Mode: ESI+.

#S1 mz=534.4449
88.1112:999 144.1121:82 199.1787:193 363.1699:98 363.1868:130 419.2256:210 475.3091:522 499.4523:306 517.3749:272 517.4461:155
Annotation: Low-mass fragments fit 144.1121 C6H14N3O+, 88.1112 C5H14N+. No confident formula. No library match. Retention 325 s.

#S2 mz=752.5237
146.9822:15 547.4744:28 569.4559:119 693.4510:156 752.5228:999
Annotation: Composition C40H76NNaO8P+; not identified further. Retention 336 s.

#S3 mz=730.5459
86.0973:20 124.9995:51[C2H6O4P+] 184.0728:999[C5H15NO4P+] 185.0759:375 712.5847:120 728.2689:50
Annotation: Ion formula probably C40H77NO8P+. Retention 356 s.

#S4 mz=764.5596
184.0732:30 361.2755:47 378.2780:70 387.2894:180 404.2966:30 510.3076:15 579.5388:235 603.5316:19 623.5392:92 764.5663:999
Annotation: Neutral losses: C2H8NO4P to 623.5392. No confident formula. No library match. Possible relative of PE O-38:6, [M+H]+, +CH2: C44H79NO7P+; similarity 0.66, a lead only. Retention 421 s.

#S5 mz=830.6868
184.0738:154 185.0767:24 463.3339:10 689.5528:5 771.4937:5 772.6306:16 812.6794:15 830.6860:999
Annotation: Tentatively the lipid SM 42:2;O3 (C47H93N2O7P, [M+H]+). What was isolated is the M+1 isotope of that ion. Retention 423 s.

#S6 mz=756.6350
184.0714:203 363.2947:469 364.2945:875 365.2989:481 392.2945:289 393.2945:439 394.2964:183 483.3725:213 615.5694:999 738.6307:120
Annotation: Composition C44H86NO8+; not identified further. A better scan would help confirm this. Retention 447 s.

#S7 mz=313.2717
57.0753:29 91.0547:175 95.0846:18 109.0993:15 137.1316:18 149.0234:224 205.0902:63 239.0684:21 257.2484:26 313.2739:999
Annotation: Low-mass fragments fit 137.1316 C10H17+, 95.0846 C7H11+, 91.0547 C7H7+. Commonly read as 91.0547 (benzyl or tropylium), though other structures fit. No confident formula. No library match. Retention 454 s.

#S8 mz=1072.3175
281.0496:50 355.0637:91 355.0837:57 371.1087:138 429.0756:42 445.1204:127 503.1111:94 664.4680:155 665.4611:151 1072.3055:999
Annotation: Reads as siloxane background ion. A better scan would help confirm this. Retention 459 s.

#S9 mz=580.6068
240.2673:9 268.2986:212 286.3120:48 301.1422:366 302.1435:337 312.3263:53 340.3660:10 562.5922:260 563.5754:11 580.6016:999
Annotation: C38H78NO2+; most likely C38H77NO2 as [M+H]+. No structure assigned. Retention 508 s.

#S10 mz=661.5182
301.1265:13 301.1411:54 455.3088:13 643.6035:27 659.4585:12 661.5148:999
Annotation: Composition C39H74KO5+; not identified further. Another ion of the same compound would help confirm this. Retention 509 s.

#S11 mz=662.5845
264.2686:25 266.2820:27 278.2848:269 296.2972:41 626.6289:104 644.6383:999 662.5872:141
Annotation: Ion formula probably C40H81KNO3+. Another ion of the same compound would help confirm this. Some main peaks are unassigned, so the spectrum may be mixed. Retention 516 s.

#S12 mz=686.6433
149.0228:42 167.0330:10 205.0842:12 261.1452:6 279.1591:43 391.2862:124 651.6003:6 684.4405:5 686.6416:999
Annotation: Composition C43H85NNaO3+; not identified further. Another ion of the same compound would help confirm this. Retention 527 s.

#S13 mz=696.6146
369.3516:337[C27H45+] 397.3267:142 409.3393:74 495.4433:108[C31H59O4+] 537.4878:139[C34H65O4+] 581.5469:521[C37H73O4+] 591.5145:76 660.6753:79 678.6738:749 696.6176:999[C42H82NO6+ (precursor)]
Annotation: Ion formula probably C42H82NO6+. Retention 542 s.

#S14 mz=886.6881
313.2747:33 573.4908:31 575.5050:999[C37H67O4+] 577.5206:435[C37H69O4+] 587.4684:24 589.4855:33 603.5370:38 613.4851:87 851.7183:50 869.7280:410
Annotation: Ion formula probably C57H92NO6+. Retention 584 s.

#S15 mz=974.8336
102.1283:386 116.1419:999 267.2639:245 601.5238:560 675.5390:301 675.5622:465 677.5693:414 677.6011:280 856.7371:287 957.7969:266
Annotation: Low-mass fragments fit 102.1283 C6H16N+. No confident formula. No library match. Retention 630 s.

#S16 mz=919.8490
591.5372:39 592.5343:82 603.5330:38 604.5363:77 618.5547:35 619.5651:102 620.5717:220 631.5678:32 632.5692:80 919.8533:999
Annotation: Ion formula probably C58H112NO6+. Retention 650 s.

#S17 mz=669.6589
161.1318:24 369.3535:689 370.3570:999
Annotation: Formula candidates: C46H85O2+ 0.63. The first would be C46H84O2 as [M+H]+. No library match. Retention 657 s.

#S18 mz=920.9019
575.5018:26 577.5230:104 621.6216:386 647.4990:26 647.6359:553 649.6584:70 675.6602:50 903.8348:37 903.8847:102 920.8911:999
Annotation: No confident formula. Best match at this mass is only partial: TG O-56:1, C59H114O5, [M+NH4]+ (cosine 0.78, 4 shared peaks). Retention 704 s.

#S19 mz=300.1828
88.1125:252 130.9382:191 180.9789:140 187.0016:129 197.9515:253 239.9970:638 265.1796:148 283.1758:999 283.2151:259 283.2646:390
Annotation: Ion formula probably C15H26NO5+. Retention 718 s.

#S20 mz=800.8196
184.0756:22 279.2313:20 298.2748:24[C18H36NO2+] 501.5361:22 503.5574:255[C36H71+] 520.5789:32[C36H74N+] 599.6552:29 671.6665:30[C46H87O2+] 783.7977:579[C54H103O2+] 800.8257:999[C54H106NO2+ (precursor)]
Annotation: Ion formula probably C54H106NO2+. Retention 720 s.

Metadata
Organism or sample type: Homo sapiens
Neuropathy: no neuropathy
Clinical group: Pre-diabetic
Method: reversed-phase LC-MS QTOF positive mode
Material: plasma
Project: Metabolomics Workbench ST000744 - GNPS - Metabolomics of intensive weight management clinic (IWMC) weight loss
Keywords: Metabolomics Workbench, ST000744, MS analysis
